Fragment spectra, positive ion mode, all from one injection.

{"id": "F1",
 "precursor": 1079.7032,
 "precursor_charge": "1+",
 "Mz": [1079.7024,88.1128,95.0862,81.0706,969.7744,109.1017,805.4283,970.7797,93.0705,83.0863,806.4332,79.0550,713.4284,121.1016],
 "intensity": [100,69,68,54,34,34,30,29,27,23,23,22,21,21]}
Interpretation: Fragments with one fitting formula: 121.1016 C9H13+, 109.1017 C8H13+, 95.0862 C7H11+, 93.0705 C7H9+, 88.1128 C5H14N+, 83.0863 C6H11+, 81.0706 C6H9+, 79.0550 C6H7+. No formula scored well. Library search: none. It comes off at 15.1 min.

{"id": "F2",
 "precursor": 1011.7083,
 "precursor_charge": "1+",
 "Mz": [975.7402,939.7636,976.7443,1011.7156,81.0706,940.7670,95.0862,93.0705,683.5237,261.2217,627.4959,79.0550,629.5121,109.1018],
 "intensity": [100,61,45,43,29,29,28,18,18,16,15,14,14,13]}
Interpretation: Mass differences fit HCl to 975.7402. Fragments with one fitting formula: 109.1018 C8H13+, 95.0862 C7H11+, 93.0705 C7H9+, 81.0706 C6H9+, 79.0550 C6H7+. No formula scored well. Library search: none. It comes off at 15.1 min.

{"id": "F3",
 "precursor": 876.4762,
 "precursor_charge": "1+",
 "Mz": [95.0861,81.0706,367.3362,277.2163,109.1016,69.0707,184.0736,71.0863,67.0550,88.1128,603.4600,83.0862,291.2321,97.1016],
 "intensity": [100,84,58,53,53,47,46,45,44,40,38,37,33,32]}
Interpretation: Fragments with one fitting formula: 109.1016 C8H13+, 97.1016 C7H13+, 95.0861 C7H11+, 88.1128 C5H14N+, 83.0862 C6H11+, 81.0706 C6H9+, 71.0863 C5H11+, 69.0707 C5H9+, 67.0550 C5H7+. No formula scored well. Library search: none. It comes off at 15.2 min.

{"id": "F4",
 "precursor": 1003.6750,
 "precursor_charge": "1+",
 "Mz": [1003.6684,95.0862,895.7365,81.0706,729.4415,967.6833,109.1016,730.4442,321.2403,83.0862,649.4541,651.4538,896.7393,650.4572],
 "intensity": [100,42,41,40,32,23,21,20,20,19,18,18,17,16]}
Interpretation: Fragments with one fitting formula: 109.1016 C8H13+, 95.0862 C7H11+, 83.0862 C6H11+, 81.0706 C6H9+. No formula scored well. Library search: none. It comes off at 15.1 min.

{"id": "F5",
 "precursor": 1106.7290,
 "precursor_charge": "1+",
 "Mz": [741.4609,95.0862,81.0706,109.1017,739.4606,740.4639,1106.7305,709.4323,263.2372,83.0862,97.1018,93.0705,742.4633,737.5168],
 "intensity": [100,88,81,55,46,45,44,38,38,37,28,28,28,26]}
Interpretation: Fragments with one fitting formula: 109.1017 C8H13+, 97.1018 C7H13+, 95.0862 C7H11+, 93.0705 C7H9+, 83.0862 C6H11+, 81.0706 C6H9+. No formula scored well. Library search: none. It comes off at 15.2 min.

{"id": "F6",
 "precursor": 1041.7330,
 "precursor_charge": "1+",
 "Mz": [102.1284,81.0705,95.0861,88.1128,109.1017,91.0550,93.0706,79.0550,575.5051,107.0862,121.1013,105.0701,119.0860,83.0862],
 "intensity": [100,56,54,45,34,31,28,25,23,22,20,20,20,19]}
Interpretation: Fragments with one fitting formula: 119.0860 C9H11+, 109.1017 C8H13+, 107.0862 C8H11+, 102.1284 C6H16N+, 95.0861 C7H11+, 93.0706 C7H9+, 91.0550 C7H7+, 88.1128 C5H14N+, 83.0862 C6H11+, 81.0705 C6H9+, 79.0550 C6H7+. Often a marker: 91.0550 (benzyl or tropylium); isomers are possible. No formula scored well. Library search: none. It comes off at 15.1 min.

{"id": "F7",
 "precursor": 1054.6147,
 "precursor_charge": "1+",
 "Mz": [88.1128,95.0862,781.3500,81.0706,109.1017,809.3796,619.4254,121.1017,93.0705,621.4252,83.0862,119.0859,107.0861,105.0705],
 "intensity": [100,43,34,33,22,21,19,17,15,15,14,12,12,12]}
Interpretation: Fragments with one fitting formula: 121.1017 C9H13+, 119.0859 C9H11+, 109.1017 C8H13+, 107.0861 C8H11+, 105.0705 C8H9+, 95.0862 C7H11+, 93.0705 C7H9+, 88.1128 C5H14N+, 83.0862 C6H11+, 81.0706 C6H9+. No formula scored well. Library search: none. It comes off at 15.1 min.

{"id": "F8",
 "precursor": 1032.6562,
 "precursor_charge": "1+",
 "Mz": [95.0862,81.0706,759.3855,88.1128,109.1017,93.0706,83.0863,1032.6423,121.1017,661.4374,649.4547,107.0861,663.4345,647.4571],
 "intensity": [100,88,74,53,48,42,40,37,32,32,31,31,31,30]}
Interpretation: Fragments with one fitting formula: 121.1017 C9H13+, 109.1017 C8H13+, 107.0861 C8H11+, 95.0862 C7H11+, 93.0706 C7H9+, 88.1128 C5H14N+, 83.0863 C6H11+, 81.0706 C6H9+. No formula scored well. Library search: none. It comes off at 15.2 min.

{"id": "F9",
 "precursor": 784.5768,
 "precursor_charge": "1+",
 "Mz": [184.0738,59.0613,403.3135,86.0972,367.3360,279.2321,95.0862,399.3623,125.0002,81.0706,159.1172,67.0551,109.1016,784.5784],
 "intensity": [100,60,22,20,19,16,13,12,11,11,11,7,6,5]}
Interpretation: Fragments with one fitting formula: 109.1016 C8H13+, 95.0862 C7H11+, 86.0972 C5H12N+, 81.0706 C6H9+, 67.0551 C5H7+, 59.0613 C2H7N2+. No formula scored well. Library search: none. It comes off at 15.2 min.

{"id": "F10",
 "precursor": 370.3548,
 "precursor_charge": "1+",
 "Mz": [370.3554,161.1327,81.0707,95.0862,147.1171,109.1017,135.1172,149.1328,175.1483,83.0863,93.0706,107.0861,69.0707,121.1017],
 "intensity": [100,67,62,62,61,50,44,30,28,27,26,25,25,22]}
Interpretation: Ion formula C27H45+; adduct and structure open. What was isolated is the M+1 isotope of that ion. It comes off at 15.1 min.

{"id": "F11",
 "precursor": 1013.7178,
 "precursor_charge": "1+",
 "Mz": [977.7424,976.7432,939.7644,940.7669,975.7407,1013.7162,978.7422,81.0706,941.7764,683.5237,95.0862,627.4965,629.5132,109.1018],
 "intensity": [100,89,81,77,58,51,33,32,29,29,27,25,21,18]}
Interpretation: Mass differences fit HCl to 977.7424. Fragments with one fitting formula: 109.1018 C8H13+, 95.0862 C7H11+, 81.0706 C6H9+. No formula scored well. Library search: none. It comes off at 15.1 min.

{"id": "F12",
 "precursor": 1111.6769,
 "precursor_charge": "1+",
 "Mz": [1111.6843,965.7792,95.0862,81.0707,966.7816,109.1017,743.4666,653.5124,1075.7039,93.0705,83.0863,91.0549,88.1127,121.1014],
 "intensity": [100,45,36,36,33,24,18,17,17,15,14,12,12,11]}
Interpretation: Mass differences fit HCl to 1075.7039. Fragments with one fitting formula: 109.1017 C8H13+, 95.0862 C7H11+, 93.0705 C7H9+, 91.0549 C7H7+, 88.1127 C5H14N+, 83.0863 C6H11+, 81.0707 C6H9+. Often a marker: 91.0549 (benzyl or tropylium); isomers are possible. No formula scored well. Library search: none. It comes off at 15.2 min.

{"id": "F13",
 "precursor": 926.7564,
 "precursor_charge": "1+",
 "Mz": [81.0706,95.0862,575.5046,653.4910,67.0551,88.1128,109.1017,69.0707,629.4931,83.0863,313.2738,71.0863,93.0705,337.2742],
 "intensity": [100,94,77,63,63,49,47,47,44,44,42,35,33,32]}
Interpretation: Tentative composition C61H100NO5+. Another ion of the same compound would help confirm this. It comes off at 15.1 min.
Annotated peaks: 67.0551 = C5H7+; 69.0707 = C5H9+; 71.0863 = C5H11+; 81.0706 = C6H9+; 83.0863 = C6H11+; 88.1128 = C5H14N+; 93.0705 = C7H9+; 95.0862 = C7H11+; 109.1017 = C8H13+; 313.2738 = C19H37O3+; 337.2742 = C21H37O3+; 575.5046 = C37H67O4+; 629.4931 = C43H65O3+; 653.4910 = C45H65O3+

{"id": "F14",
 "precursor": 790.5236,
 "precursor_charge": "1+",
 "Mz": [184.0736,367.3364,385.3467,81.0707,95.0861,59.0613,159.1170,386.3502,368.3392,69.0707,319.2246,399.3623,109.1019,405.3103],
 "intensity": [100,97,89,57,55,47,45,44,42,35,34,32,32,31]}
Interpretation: Fragments with one fitting formula: 109.1019 C8H13+, 95.0861 C7H11+, 81.0707 C6H9+, 69.0707 C5H9+, 59.0613 C2H7N2+. No formula scored well. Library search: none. It comes off at 15.1 min.

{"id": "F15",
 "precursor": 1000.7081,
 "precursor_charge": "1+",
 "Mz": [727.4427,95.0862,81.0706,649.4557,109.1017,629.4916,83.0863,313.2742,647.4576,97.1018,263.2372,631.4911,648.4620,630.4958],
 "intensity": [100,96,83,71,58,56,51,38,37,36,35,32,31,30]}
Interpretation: Fragments with one fitting formula: 109.1017 C8H13+, 97.1018 C7H13+, 95.0862 C7H11+, 83.0863 C6H11+, 81.0706 C6H9+. No formula scored well. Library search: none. It comes off at 15.1 min.

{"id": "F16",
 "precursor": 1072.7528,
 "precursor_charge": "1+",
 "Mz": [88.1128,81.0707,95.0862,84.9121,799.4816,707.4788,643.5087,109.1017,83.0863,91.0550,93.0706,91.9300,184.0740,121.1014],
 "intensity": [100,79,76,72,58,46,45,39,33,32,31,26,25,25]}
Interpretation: Fragments with one fitting formula: 109.1017 C8H13+, 95.0862 C7H11+, 93.0706 C7H9+, 91.0550 C7H7+, 88.1128 C5H14N+, 83.0863 C6H11+, 81.0707 C6H9+. Often a marker: 91.0550 (benzyl or tropylium); isomers are possible. No formula scored well. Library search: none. It comes off at 15.1 min.

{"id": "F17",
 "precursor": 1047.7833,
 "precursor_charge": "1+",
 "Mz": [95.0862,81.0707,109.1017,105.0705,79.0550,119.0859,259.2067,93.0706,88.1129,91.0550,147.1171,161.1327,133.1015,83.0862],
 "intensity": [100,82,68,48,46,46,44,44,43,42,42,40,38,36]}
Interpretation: Fragments with one fitting formula: 119.0859 C9H11+, 109.1017 C8H13+, 105.0705 C8H9+, 95.0862 C7H11+, 93.0706 C7H9+, 91.0550 C7H7+, 88.1129 C5H14N+, 83.0862 C6H11+, 81.0707 C6H9+, 79.0550 C6H7+. Often a marker: 91.0550 (benzyl or tropylium); isomers are possible. No formula scored well. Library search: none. It comes off at 15.1 min.

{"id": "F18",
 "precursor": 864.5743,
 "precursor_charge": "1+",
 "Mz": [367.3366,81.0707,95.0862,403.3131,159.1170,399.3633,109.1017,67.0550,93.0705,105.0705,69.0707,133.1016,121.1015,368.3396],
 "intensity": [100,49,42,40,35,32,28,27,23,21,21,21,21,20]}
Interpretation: Fragments with one fitting formula: 109.1017 C8H13+, 105.0705 C8H9+, 95.0862 C7H11+, 93.0705 C7H9+, 81.0707 C6H9+, 69.0707 C5H9+, 67.0550 C5H7+. No formula scored well. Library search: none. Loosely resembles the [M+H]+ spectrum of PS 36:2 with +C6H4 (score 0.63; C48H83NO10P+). It comes off at 15.2 min.

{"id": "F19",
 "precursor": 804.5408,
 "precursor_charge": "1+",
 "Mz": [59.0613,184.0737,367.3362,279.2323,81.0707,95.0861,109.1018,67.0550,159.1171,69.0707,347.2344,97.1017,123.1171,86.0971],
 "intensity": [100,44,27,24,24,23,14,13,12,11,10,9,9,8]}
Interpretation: Fragments with one fitting formula: 109.1018 C8H13+, 97.1017 C7H13+, 95.0861 C7H11+, 86.0971 C5H12N+, 81.0707 C6H9+, 69.0707 C5H9+, 67.0550 C5H7+, 59.0613 C2H7N2+. No formula scored well. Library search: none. It comes off at 15.2 min.

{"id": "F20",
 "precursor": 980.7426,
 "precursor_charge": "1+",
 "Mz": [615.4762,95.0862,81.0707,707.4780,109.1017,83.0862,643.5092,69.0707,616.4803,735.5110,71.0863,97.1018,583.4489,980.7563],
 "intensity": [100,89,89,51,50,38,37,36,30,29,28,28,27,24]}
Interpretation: Fragments with one fitting formula: 109.1017 C8H13+, 97.1018 C7H13+, 95.0862 C7H11+, 83.0862 C6H11+, 81.0707 C6H9+, 71.0863 C5H11+, 69.0707 C5H9+. No formula scored well. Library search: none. It comes off at 15.1 min.

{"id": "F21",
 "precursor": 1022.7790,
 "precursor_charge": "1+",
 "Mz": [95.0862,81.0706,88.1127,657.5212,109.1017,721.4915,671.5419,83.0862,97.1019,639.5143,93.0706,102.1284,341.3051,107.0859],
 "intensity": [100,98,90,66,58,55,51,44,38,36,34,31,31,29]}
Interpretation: Fragments with one fitting formula: 109.1017 C8H13+, 107.0859 C8H11+, 102.1284 C6H16N+, 97.1019 C7H13+, 95.0862 C7H11+, 93.0706 C7H9+, 88.1127 C5H14N+, 83.0862 C6H11+, 81.0706 C6H9+. No formula scored well. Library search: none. It comes off at 15.1 min.

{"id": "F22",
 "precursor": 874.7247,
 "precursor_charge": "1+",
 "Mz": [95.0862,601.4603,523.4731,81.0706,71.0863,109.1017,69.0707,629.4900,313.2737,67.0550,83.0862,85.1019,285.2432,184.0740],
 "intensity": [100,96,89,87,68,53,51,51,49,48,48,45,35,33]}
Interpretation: Fragments with one fitting formula: 109.1017 C8H13+, 95.0862 C7H11+, 85.1019 C6H13+, 83.0862 C6H11+, 81.0706 C6H9+, 71.0863 C5H11+, 69.0707 C5H9+, 67.0550 C5H7+. No formula scored well. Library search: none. It comes off at 15.1 min.

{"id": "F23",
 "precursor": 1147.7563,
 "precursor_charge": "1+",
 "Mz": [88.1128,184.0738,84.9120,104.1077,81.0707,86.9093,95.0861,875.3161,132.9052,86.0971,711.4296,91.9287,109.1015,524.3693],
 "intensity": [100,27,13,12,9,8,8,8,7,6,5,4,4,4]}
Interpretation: Fragments with one fitting formula: 104.1077 C5H14NO+, 95.0861 C7H11+, 88.1128 C5H14N+, 86.0971 C5H12N+, 81.0707 C6H9+. No formula scored well. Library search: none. It comes off at 15.2 min.

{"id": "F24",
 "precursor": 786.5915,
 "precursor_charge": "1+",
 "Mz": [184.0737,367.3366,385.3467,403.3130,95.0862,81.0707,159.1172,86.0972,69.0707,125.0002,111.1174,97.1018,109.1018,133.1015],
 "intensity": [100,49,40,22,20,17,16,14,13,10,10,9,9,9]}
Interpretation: Fragments with one fitting formula: 111.1174 C8H15+, 109.1018 C8H13+, 97.1018 C7H13+, 95.0862 C7H11+, 86.0972 C5H12N+, 81.0707 C6H9+, 69.0707 C5H9+. No formula scored well. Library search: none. It comes off at 15.1 min.

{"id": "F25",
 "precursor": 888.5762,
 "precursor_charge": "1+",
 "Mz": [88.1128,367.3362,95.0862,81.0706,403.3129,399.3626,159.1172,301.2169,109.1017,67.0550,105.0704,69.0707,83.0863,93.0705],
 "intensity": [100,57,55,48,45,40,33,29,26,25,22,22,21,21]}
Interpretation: Fragments with one fitting formula: 109.1017 C8H13+, 105.0704 C8H9+, 95.0862 C7H11+, 93.0705 C7H9+, 88.1128 C5H14N+, 83.0863 C6H11+, 81.0706 C6H9+, 69.0707 C5H9+, 67.0550 C5H7+. No formula scored well. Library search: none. It comes off at 15.0 min.

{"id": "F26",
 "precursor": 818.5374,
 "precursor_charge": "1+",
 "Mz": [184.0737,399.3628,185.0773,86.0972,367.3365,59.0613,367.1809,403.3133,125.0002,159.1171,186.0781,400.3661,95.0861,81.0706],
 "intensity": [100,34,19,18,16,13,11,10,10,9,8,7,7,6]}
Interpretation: Likely the lipid PC 38:8;O (C46H76NO9P, [M+H]+). This scan alone may not settle the call. It comes off at 15.1 min.
Annotated peaks: 81.0706 = C6H9+; 86.0972 = C5H12N+; 95.0861 = C7H11+; 125.0002 = C2H6O4P+; 159.1171 = C12H15+; 184.0737 = C5H15NO4P+; 367.3365 = C27H43+; 399.3628 = C28H47O+

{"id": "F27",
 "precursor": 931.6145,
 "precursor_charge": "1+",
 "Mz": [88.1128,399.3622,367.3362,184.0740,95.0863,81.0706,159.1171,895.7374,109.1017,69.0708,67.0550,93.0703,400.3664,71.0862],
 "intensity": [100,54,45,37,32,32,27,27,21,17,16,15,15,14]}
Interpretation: Fragments with one fitting formula: 109.1017 C8H13+, 95.0863 C7H11+, 93.0703 C7H9+, 88.1128 C5H14N+, 81.0706 C6H9+, 71.0862 C5H11+, 69.0708 C5H9+, 67.0550 C5H7+. No formula scored well. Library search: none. It comes off at 15.1 min.

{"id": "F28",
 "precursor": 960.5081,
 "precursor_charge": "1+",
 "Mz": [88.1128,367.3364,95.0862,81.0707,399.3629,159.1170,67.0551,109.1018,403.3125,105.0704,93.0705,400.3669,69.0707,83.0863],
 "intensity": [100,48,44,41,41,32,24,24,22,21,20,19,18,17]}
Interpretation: Fragments with one fitting formula: 109.1018 C8H13+, 105.0704 C8H9+, 95.0862 C7H11+, 93.0705 C7H9+, 88.1128 C5H14N+, 83.0863 C6H11+, 81.0707 C6H9+, 69.0707 C5H9+, 67.0551 C5H7+. No formula scored well. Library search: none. It comes off at 15.0 min.

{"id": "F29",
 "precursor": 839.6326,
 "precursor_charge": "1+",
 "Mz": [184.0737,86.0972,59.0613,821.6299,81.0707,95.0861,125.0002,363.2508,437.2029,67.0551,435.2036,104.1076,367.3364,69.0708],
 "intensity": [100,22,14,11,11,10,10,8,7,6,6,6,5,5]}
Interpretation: Mass differences fit H2O to 821.6299. Fragments with one fitting formula: 104.1076 C5H14NO+, 95.0861 C7H11+, 86.0972 C5H12N+, 81.0707 C6H9+, 69.0708 C5H9+, 67.0551 C5H7+, 59.0613 C2H7N2+. No formula scored well. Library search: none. It comes off at 15.1 min.

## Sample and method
Organism: Homo sapiens
MS platform: Q-Exactive
Preparation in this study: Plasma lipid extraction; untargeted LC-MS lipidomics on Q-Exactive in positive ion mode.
Method: positive mode LC-MS, Q-Exactive
Material: plasma
Clinical group: normal control
Data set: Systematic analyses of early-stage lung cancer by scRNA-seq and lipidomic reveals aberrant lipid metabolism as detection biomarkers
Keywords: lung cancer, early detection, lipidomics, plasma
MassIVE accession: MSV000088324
